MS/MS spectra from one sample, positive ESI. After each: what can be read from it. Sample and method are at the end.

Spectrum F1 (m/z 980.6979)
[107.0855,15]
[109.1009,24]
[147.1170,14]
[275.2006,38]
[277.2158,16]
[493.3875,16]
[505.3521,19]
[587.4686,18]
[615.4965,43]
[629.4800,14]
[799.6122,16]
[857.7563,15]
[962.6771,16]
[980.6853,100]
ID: By mass alone: 147.1170 C11H15+, 109.1009 C8H13+, 107.0855 C8H11+. No formula scored well. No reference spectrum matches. The spectrum may be mixed. RT = 4.2 min Energy setting: 35.

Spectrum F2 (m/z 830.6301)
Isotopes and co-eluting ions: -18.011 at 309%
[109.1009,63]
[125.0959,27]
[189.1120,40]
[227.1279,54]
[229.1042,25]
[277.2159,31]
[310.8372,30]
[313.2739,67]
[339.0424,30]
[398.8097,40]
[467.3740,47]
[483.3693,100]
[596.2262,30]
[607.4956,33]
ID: By mass alone: 109.1009 C8H13+. No formula scored well. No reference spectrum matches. RT = 4.3 min Energy setting: 35.

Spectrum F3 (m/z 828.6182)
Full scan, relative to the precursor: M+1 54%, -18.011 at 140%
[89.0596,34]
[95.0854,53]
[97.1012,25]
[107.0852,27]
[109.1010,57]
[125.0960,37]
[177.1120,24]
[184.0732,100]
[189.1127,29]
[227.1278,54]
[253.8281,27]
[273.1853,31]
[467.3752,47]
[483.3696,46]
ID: By mass alone: 125.0960 C8H13O+, 109.1010 C8H13+, 107.0852 C8H11+, 97.1012 C7H13+, 95.0854 C7H11+, 89.0596 C4H9O2+. Often a marker: 89.0596 (polyethylene glycol unit); isomers are possible. No formula scored well. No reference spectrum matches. RT = 4.3 min Energy setting: 35.

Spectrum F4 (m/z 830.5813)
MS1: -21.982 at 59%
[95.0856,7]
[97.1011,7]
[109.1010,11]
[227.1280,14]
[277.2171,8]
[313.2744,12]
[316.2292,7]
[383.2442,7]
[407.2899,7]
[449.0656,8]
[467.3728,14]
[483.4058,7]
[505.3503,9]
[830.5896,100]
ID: By mass alone: 109.1010 C8H13+, 97.1011 C7H13+, 95.0856 C7H11+. No formula scored well. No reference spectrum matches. RT = 4.4 min Energy setting: 35.

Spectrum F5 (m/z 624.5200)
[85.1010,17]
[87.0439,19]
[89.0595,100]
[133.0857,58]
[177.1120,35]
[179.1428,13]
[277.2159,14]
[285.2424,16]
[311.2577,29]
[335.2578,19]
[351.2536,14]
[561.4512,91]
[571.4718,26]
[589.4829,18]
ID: Ion formula probably C37H70NO6+. The spectrum may be mixed. RT = 4.5 min Energy setting: 35.
Assigned peaks: 85.1010 C6H13+; 87.0439 C4H7O2+; 179.1428 C12H19O+; 277.2159 C18H29O2+; 285.2424 C17H33O3+; 311.2577 C19H35O3+; 335.2578 C21H35O3+; 351.2536 C21H35O4+; 561.4512 C35H61O5+ loss of C2H9NO; 571.4718 C37H63O4+ loss of 2 H2O + NH3; 589.4829 C37H65O5+ loss of H2O + NH3

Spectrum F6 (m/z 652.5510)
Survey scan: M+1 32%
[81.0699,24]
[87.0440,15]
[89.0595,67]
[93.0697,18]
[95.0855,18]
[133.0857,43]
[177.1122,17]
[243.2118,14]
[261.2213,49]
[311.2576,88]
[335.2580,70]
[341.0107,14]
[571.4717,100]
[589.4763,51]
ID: Ion formula probably C39H74NO6+. RT = 4.5 min Energy setting: 35.
Assigned peaks: 81.0699 C6H9+; 87.0440 C4H7O2+; 93.0697 C7H9+; 95.0855 C7H11+; 261.2213 C18H29O+; 311.2576 C19H35O3+; 335.2580 C21H35O3+; 571.4717 C37H63O4+ loss of C2H11NO2

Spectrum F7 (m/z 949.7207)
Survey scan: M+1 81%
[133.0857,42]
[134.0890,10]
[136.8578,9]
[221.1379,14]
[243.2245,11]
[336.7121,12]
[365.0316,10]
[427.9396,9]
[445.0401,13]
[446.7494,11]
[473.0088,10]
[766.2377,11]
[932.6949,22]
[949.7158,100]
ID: Ion formula probably C48H102NO16+. The selected precursor is its M+1 isotope peak. RT = 4.5 min Energy setting: 35.

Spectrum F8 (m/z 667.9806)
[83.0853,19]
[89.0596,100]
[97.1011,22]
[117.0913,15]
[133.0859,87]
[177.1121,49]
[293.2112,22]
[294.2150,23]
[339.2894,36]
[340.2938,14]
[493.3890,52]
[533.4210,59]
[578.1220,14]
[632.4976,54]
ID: By mass alone: 117.0913 C6H13O2+, 97.1011 C7H13+, 89.0596 C4H9O2+, 83.0853 C6H11+. Often a marker: 89.0596 (polyethylene glycol unit); isomers are possible. No formula scored well. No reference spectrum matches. The spectrum may be mixed. RT = 4.6 min Energy setting: 35.

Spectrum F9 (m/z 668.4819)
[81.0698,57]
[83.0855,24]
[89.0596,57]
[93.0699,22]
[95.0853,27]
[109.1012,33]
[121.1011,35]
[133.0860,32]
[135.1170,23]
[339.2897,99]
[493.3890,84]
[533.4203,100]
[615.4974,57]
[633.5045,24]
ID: By mass alone: 135.1170 C10H15+, 109.1012 C8H13+, 95.0853 C7H11+, 93.0699 C7H9+, 89.0596 C4H9O2+, 83.0855 C6H11+, 81.0698 C6H9+. Often a marker: 89.0596 (polyethylene glycol unit); isomers are possible. Tentative formulas, best first: C36H66N3O8+ (score 0.15, explains 90%). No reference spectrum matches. The spectrum may be mixed. RT = 4.6 min Energy setting: 35.

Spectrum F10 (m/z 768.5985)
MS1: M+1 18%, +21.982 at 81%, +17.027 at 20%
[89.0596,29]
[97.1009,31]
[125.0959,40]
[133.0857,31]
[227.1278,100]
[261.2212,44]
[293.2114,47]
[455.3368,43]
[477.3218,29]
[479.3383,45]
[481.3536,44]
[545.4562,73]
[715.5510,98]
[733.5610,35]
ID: Mass differences fit H2O + NH3 to 733.5610. By mass alone: 97.1009 C7H13+, 89.0596 C4H9O2+. Often a marker: 89.0596 (polyethylene glycol unit); isomers are possible. No formula scored well. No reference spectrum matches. RT = 4.6 min Energy setting: 35.

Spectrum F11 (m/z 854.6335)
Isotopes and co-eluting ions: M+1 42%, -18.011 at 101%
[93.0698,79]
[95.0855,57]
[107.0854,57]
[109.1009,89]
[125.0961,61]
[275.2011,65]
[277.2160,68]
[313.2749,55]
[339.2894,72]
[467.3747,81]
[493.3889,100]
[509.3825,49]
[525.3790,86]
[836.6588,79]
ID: By mass alone: 125.0961 C8H13O+, 109.1009 C8H13+, 107.0854 C8H11+, 95.0855 C7H11+, 93.0698 C7H9+. No formula scored well. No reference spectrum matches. RT = 4.6 min Energy setting: 35.

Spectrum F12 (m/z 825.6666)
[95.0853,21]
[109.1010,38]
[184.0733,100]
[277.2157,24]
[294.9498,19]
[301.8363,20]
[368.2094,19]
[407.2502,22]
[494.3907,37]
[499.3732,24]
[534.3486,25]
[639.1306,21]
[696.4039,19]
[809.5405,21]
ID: By mass alone: 109.1010 C8H13+, 95.0853 C7H11+. No formula scored well. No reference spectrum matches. The spectrum may be mixed. RT = 4.7 min Energy setting: 35.

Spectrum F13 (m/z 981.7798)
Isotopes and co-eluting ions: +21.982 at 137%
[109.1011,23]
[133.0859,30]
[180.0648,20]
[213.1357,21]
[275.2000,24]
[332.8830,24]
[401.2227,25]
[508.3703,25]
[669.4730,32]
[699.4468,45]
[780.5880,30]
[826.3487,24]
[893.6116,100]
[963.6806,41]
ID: By mass alone: 109.1011 C8H13+. No formula scored well. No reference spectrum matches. RT = 4.7 min Energy setting: 35.

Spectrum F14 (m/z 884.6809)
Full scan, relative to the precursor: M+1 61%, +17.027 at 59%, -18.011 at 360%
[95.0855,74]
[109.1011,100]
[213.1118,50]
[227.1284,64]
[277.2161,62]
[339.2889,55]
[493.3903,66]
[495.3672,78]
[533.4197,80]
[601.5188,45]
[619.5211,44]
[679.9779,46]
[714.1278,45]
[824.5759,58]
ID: By mass alone: 109.1011 C8H13+, 95.0855 C7H11+. No formula scored well. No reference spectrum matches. RT = 4.7 min Energy setting: 35.

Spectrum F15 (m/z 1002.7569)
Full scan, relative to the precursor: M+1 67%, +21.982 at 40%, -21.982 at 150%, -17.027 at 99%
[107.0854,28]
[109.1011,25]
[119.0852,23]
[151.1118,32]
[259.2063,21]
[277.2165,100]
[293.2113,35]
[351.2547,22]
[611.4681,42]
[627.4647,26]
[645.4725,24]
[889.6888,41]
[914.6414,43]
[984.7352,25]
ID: By mass alone: 151.1118 C10H15O+, 119.0852 C9H11+, 109.1011 C8H13+, 107.0854 C8H11+. No formula scored well. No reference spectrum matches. RT = 4.7 min Energy setting: 35.

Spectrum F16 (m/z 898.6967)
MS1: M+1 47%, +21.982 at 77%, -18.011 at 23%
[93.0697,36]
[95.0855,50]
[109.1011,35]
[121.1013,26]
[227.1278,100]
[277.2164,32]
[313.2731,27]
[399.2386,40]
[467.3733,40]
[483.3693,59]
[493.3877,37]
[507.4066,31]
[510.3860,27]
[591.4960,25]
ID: By mass alone: 109.1011 C8H13+, 95.0855 C7H11+, 93.0697 C7H9+. No formula scored well. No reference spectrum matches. RT = 4.8 min Energy setting: 35.

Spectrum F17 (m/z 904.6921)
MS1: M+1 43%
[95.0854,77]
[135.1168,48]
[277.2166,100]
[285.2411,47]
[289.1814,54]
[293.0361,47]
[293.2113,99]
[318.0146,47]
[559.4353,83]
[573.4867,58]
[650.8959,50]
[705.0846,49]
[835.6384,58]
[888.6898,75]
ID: By mass alone: 135.1168 C10H15+, 95.0854 C7H11+. No formula scored well. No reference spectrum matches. RT = 4.8 min Energy setting: 35.

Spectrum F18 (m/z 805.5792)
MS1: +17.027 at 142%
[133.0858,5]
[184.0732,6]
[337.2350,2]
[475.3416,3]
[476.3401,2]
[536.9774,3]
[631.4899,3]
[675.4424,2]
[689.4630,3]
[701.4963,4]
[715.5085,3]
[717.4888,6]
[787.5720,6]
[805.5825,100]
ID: No formula scored well. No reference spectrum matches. RT = 4.8 min Energy setting: 35.

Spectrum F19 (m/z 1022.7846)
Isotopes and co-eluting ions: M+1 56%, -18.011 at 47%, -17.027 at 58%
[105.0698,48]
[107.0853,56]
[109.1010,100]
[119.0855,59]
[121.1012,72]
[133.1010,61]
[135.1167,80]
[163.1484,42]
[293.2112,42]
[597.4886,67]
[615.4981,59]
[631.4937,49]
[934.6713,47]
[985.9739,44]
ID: By mass alone: 163.1484 C12H19+, 135.1167 C10H15+, 119.0855 C9H11+, 109.1010 C8H13+, 107.0853 C8H11+, 105.0698 C8H9+. No formula scored well. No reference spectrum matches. RT = 4.8 min Energy setting: 35.

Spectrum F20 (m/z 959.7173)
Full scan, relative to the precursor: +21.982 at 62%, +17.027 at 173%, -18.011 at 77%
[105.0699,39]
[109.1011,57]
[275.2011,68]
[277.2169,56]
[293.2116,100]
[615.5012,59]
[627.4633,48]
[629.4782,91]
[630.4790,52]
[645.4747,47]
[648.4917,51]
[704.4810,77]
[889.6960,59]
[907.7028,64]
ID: By mass alone: 109.1011 C8H13+, 105.0699 C8H9+. No formula scored well. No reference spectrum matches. RT = 4.8 min Energy setting: 35.

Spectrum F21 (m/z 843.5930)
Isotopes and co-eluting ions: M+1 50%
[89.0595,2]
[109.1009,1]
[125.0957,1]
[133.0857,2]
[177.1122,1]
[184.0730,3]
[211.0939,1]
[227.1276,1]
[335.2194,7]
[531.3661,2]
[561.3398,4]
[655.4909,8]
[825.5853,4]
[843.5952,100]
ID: By mass alone: 109.1009 C8H13+, 89.0595 C4H9O2+. Often a marker: 89.0595 (polyethylene glycol unit); isomers are possible. No formula scored well. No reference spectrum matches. RT = 4.8 min Energy setting: 35.

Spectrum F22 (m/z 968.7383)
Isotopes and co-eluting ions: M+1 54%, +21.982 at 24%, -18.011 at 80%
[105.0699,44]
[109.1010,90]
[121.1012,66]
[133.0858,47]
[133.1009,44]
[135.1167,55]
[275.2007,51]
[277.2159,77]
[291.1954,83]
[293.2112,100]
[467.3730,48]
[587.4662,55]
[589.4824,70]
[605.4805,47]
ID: By mass alone: 135.1167 C10H15+, 109.1010 C8H13+, 105.0699 C8H9+. No formula scored well. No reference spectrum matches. RT = 4.8 min Energy setting: 35.

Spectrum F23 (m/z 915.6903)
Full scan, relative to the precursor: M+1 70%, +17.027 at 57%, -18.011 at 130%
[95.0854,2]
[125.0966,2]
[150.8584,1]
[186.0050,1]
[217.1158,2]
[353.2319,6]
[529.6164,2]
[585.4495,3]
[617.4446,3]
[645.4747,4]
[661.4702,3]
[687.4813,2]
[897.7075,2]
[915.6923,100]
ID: By mass alone: 125.0966 C8H13O+, 95.0854 C7H11+. No formula scored well. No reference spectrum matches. RT = 4.9 min Energy setting: 35.

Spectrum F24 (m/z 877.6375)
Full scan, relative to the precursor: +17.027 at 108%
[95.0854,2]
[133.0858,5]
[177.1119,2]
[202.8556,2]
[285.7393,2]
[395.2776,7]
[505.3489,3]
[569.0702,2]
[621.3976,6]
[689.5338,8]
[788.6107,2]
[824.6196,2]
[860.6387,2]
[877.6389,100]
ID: By mass alone: 95.0854 C7H11+. No formula scored well. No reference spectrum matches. RT = 4.9 min Energy setting: 35.

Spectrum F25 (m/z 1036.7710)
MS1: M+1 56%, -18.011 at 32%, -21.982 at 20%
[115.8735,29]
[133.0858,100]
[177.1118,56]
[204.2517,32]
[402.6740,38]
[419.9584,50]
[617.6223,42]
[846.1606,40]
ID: Ion formula probably C52H110NO18+. This scan alone may not settle the call. RT = 4.9 min Energy setting: 35.

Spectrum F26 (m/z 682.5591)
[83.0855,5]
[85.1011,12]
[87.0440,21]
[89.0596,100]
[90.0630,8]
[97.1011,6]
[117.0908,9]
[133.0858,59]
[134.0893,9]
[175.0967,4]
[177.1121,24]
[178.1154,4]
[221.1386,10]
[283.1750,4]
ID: By mass alone: 97.1011 C7H13+, 89.0596 C4H9O2+, 87.0440 C4H7O2+, 85.1011 C6H13+. Often a marker: 89.0596 (polyethylene glycol unit); isomers are possible. No formula scored well. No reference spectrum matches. RT = 4.9 min Energy setting: 35.

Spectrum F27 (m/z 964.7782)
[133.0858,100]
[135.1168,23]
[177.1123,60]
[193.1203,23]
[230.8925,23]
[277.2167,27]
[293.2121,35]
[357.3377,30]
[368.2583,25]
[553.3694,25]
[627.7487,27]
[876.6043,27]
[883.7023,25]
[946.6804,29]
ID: By mass alone: 135.1168 C10H15+. No formula scored well. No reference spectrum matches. The spectrum may be mixed. RT = 4.9 min Energy setting: 35.

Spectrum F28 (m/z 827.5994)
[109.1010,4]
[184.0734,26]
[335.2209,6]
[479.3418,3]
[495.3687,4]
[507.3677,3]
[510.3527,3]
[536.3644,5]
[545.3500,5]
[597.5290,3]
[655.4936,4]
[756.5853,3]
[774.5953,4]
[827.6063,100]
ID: By mass alone: 109.1010 C8H13+. No formula scored well. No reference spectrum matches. The spectrum may be mixed. RT = 5.0 min Energy setting: 35.

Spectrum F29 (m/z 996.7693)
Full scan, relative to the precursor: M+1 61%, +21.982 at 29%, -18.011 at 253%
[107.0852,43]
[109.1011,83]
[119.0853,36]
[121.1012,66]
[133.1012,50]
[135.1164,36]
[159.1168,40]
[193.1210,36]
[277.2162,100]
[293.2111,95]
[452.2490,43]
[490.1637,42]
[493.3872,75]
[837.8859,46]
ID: By mass alone: 159.1168 C12H15+, 135.1164 C10H15+, 119.0853 C9H11+, 109.1011 C8H13+, 107.0852 C8H11+. No formula scored well. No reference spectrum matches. RT = 5.1 min Energy setting: 35.

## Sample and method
Organism or sample type: Homo sapiens
MS platform: Obitrap ID-X Tribrid
Sample: method: reversed-phase C18, positive ESI, lipidomics; material: tibial bone; decomposition stage: Fresh; time: 2-10 days (fresh, pre-placement); clinical group: deceased body donor
Data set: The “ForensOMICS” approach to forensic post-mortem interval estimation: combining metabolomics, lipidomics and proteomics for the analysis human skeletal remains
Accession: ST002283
